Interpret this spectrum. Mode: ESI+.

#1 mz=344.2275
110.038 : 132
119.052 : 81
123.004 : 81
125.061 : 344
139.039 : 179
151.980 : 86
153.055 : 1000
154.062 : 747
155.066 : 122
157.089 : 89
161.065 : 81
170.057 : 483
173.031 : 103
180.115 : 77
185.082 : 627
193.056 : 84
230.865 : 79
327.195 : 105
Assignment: By mass alone: 125.061 C7H9O2+. No confident formula. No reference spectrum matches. tR 2.1 min.

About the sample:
Species: Homo sapiens
Mass spectrometer: maXis
Study design: Skin swab metabolomics from transplant recipients on immunosuppressant therapy. Swabs were taken from face, hand and axilla at two visits (clinic ). The design supports comparing body sites within the same subjects.
Material: hand skin swab
Extract: methanol 100%
Method: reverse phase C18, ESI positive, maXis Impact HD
Clinical group: transplant recipients, chronic illness
Time: clinic visit
Side: Left
Treatment: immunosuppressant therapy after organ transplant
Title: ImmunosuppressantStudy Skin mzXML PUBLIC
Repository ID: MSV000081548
